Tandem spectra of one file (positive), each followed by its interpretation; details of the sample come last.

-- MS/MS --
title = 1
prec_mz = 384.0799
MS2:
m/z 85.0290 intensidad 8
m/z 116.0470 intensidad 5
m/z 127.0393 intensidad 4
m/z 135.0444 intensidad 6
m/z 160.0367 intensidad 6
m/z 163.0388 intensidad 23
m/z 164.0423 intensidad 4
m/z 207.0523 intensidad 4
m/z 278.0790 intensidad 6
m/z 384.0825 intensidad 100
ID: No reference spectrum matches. Formula: undetermined. By mass alone: 127.0393 C6H7O3+, 85.0290 C4H5O2+. Collision energy 27.5.

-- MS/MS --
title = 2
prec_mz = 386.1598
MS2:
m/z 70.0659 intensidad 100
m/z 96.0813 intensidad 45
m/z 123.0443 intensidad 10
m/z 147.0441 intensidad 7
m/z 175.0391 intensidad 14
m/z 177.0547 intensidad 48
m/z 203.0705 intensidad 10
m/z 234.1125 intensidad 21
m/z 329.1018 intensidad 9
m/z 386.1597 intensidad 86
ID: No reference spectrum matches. Formula: undetermined. By mass alone: 123.0443 C7H7O2+, 96.0813 C6H10N+. Collision energy 27.5.

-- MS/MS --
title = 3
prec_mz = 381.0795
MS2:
m/z 106.9927 intensidad 2
m/z 165.0940 intensidad 2
m/z 201.0163 intensidad 2 C9H6NaO4+
m/z 219.0268 intensidad 4 C9H8NaO5+
m/z 381.0797 intensidad 100 precursor
ID: Ion formula probably C15H18NaO10+. (p = 0.83). Collision energy 27.5.

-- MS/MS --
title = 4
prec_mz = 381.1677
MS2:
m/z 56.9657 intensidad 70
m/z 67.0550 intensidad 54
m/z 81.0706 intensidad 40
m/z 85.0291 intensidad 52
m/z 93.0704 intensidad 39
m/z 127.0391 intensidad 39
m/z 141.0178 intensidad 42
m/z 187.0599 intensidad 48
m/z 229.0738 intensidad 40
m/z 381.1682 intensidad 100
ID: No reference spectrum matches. Formula: undetermined. By mass alone: 127.0391 C6H7O3+, 93.0704 C7H9+. Collision energy 27.5.

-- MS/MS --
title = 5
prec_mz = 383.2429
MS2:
m/z 55.0551 intensidad 7 C4H7+
m/z 67.0551 intensidad 100 C5H7+
m/z 81.0706 intensidad 16 C6H9+
m/z 83.0862 intensidad 7 C6H11+
m/z 91.0548 intensidad 7 C7H7+
m/z 109.1016 intensidad 76 C8H13+
m/z 119.0859 intensidad 6 C9H11+
m/z 155.1066 intensidad 7 C9H15O2+
m/z 173.1175 intensidad 27 C9H17O3+
m/z 383.2432 intensidad 54 precursor
ID: Ion formula probably C21H35O6+. The call may need more than this one scan. (p = 0.61). Collision energy 27.5.

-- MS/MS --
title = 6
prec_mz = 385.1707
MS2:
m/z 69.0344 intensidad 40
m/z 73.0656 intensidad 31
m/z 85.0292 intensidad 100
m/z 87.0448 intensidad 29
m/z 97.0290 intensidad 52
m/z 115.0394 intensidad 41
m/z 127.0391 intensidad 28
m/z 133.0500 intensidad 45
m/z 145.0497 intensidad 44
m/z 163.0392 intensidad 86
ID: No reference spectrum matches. Formula: undetermined. By mass alone: 145.0497 C6H9O4+, 133.0500 C5H9O4+, 127.0391 C6H7O3+, 115.0394 C5H7O3+, 97.0290 C5H5O2+. Collision energy 27.5.

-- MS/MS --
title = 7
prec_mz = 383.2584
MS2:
m/z 67.0552 intensidad 70 C5H7+
m/z 91.0549 intensidad 42 C7H7+
m/z 93.0705 intensidad 66 C7H9+
m/z 96.0450 intensidad 100
m/z 105.0705 intensidad 62 C8H9+
m/z 109.1016 intensidad 52 C8H13+
m/z 119.0858 intensidad 44 C9H11+
m/z 121.1017 intensidad 41 C9H13+
m/z 221.1539 intensidad 68 C14H21O2+
m/z 383.2572 intensidad 78 precursor
ID: Ion C25H35O3+, likely [M+H]+ of C25H34O3; structure open. (p = 0.73). Collision energy 27.5.
Chance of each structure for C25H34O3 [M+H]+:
  0.25 5,6-epoxy-3-hydroxy-5,6-dihydro-12'-apo-beta-caroten-12'-al, CC(C=O)=CC=CC=C(C)C=CC=C(C)C=CC12OC1(C)CC(O)CC2(C)C
  0.04 CC(C=O)=CC=CC=C(C)C=CC=C(C)C=C=C1C(C)(C)CC(O)CC1(C)O
  0.03 CC(C=CC=C(C)C=CC1=C(C)C(=O)C(O)CC1(C)C)=CC=CC=C(C)CO (in silico)
  0.68 none of these

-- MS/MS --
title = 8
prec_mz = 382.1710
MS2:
m/z 72.0452 intensidad 7 C3H6NO+
m/z 90.0556 intensidad 59 C3H8NO2+
m/z 98.0242 intensidad 9 C4H4NO2+
m/z 116.0344 intensidad 7 C4H6NO3+
m/z 124.0759 intensidad 10 C7H10NO+
m/z 135.0440 intensidad 8 C8H7O2+
m/z 163.0390 intensidad 30 C9H7O3+
m/z 184.0967 intensidad 12 C9H14NO3+
m/z 202.1075 intensidad 22 C9H16NO4+
m/z 220.1181 intensidad 100 C9H18NO5+
ID: [M+H]+ of C15H27NO10; a weak lead is CC(C)(COC1OC(CO)C(O)C(O)C1O)C(O)C(=O)NCCC(=O)O or something close to it. (p = 0.66). Collision energy 27.5.
Chance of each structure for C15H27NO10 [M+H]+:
  0.22 CC(C)(COC1OC(CO)C(O)C(O)C1O)C(O)C(=O)NCCC(=O)O
  0.78 none of these

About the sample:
Organism listed for the study: Coffea arabica
MS platform: Q Exactive
Study: Reference metabolome of Coffea arabica, several tissues, redundant spectra removed
